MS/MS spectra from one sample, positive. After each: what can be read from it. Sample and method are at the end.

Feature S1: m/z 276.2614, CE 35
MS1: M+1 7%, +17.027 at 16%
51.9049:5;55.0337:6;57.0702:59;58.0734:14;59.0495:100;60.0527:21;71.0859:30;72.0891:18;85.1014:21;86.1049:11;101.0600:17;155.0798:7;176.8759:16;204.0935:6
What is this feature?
C16H35O3+; most likely C16H34O3 as [M+H]+. No structure assigned. The selected precursor is its M+1 isotope peak. Estimated probability 0.92. Elutes at 6.6 min.

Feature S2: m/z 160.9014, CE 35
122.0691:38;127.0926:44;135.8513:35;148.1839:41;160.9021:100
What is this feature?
Likely inorganic or metal-containing ion. This scan alone may not settle the call. Estimated probability 0.78. Elutes at 6.7 min.

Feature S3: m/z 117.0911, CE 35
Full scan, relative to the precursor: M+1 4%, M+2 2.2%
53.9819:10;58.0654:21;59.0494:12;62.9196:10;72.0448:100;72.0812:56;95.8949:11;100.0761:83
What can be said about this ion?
C6H13O2+; most likely C6H12O2 as [M+H]+. No structure assigned. Much of the strong signal is not assigned to this ion. Elutes at 6.7 min.

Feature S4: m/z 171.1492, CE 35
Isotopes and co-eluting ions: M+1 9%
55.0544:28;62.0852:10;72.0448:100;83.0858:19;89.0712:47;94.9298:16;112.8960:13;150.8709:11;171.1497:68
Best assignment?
Tentatively 3-Cyclohexyl-1,1-dimethylurea, CN(C)C(=O)NC1CCCCC1 (C9H18N2O, [M+H]+). Estimated probability 0.60. Elutes at 6.7 min.
Peak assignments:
171.1497 precursor
89.0712 C3H9N2O+ (loss of C6H10)
83.0858 C6H11+ (loss of C3H8N2O)
72.0448 C3H6NO+ (loss of C6H13N)
55.0544 C4H7+ (loss of C5H12N2O)
Chance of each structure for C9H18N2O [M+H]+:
3-Cyclohexyl-1,1-dimethylurea, CN(C)C(=O)NC1CCCCC1 (0.60)
N,N,4,4,6-pentamethyl-5,6-dihydro-1,3-oxazin-2-amine, CC1CC(C)(C)N=C(N(C)C)O1 (0.05)
other (0.35)

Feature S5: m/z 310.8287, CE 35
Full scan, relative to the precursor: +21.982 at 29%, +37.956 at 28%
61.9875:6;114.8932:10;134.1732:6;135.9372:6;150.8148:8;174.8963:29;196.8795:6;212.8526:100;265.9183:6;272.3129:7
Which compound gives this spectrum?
Likely inorganic or metal-containing ion. This scan alone may not settle the call. Estimated probability 0.78. Elutes at 6.7 min.

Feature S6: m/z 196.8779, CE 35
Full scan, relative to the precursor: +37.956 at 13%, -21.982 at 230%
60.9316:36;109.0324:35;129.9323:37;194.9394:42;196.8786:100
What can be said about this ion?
Likely inorganic or metal-containing ion. Estimated probability 0.65. Elutes at 6.7 min.

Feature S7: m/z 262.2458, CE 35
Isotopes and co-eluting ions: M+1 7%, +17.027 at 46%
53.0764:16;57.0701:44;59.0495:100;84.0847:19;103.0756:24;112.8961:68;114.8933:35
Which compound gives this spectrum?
Tentatively 1-[2-(2-methoxyethoxy)ethoxy]decane, CCCCCCCCCCOCCOCCOC or a related isomer (C15H32O3, [M+H]+). The selected precursor is its M+1 isotope peak. Estimated probability 0.57. Elutes at 6.7 min.

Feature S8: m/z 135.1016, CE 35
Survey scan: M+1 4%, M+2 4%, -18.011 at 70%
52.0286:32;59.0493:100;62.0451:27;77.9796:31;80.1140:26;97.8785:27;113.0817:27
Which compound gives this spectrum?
C6H15O3+; most likely C6H14O3 as [M+H]+. No structure assigned. Much of the strong signal is not assigned to this ion. Elutes at 6.6 min.

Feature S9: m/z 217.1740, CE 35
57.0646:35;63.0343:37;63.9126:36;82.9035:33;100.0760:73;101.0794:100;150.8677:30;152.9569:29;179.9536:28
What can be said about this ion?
Composition C10H22N3O2+; not identified further. The selected precursor is its M+1 isotope peak. The spectrum may be mixed. Elutes at 6.7 min.

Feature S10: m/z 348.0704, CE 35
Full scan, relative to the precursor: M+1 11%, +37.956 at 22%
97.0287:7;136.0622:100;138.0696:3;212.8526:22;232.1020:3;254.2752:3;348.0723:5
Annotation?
[M+H]+ of C10H14N5O7P, probably adenosine 5'-monophosphate, Nc1ncnc2c1ncn2C1OC(COP(=O)(O)O)C(O)C1O. Estimated probability 0.81. Elutes at 6.7 min.
Peak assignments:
348.0723 precursor
136.0622 C5H6N5+ protonated adenine
97.0287 C5H5O2+
Chance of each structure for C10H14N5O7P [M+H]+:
adenosine 5'-monophosphate, Nc1ncnc2c1ncn2C1OC(COP(=O)(O)O)C(O)C1O (0.81)
other (0.19)

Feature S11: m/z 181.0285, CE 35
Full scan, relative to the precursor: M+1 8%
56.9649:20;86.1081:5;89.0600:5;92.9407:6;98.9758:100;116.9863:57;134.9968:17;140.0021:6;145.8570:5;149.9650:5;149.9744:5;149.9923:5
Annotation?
Likely inorganic or metal-containing ion. Estimated probability 0.80. Elutes at 6.6 min.

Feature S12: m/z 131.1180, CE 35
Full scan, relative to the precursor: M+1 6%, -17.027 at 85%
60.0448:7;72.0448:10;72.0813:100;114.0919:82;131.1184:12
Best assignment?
[M+H]+ of C6H14N2O, probably N-acetylputrescine, CC(=O)NCCCCN. Estimated probability 0.83. Elutes at 6.7 min.
Peak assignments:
131.1184 precursor
114.0919 C6H12NO+ (loss of NH3)
72.0813 C4H10N+ (loss of C2H5NO)
72.0448 C3H6NO+ (loss of C3H9N)
60.0448 C2H6NO+ (loss of C4H9N)
Chance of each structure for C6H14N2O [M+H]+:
N-acetylputrescine, CC(=O)NCCCCN (0.83)
other (0.17)

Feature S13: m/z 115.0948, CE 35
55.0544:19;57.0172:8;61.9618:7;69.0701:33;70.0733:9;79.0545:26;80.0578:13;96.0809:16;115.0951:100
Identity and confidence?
Tentatively Caprolactam, OC1=NCCCCC1 (C6H11NO, [M+H]+). The selected precursor is its M+1 isotope peak. Estimated probability 0.68. The spectrum may be mixed. Elutes at 6.7 min.

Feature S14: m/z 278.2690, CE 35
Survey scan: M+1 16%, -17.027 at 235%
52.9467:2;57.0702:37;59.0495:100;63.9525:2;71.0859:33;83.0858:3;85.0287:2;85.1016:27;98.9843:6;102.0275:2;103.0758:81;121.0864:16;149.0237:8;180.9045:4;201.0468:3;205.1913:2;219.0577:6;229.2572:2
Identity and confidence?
Tentatively 1-[2-(2-methoxyethoxy)ethoxy]decane, CCCCCCCCCCOCCOCCOC or a related isomer (C15H32O3, [M+NH4]+). Estimated probability 0.52. Elutes at 6.6 min.
Peak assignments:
121.0864 C5H13O3+ (loss of C10H23N)
103.0758 C5H11O2+ (loss of C10H25NO)
85.1016 C6H13+ (loss of C9H23NO3)
71.0859 C5H11+
59.0495 C3H7O+
57.0702 C4H9+
Chance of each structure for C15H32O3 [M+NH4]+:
1-[2-(2-methoxyethoxy)ethoxy]decane, CCCCCCCCCCOCCOCCOC (0.52)
2-(1-decoxypropan-2-yloxy)ethanol, CCCCCCCCCCOCC(C)OCCO (0.04)
other (0.44)

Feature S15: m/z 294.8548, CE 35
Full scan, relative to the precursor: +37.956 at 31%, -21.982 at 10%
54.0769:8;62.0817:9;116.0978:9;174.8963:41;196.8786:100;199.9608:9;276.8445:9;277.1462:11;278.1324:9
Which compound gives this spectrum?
Likely inorganic or metal-containing ion. This scan alone may not settle the call. Estimated probability 0.78. Elutes at 6.6 min.

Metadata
Source: Vibrio cholerae
Mass spectrometer: Thermo Fusion Orbitrap
Sample: genotype: wild type; strain: N16961 background; material: bacterial cells; method: hilic pos; sample source: Bacterial origin
Project: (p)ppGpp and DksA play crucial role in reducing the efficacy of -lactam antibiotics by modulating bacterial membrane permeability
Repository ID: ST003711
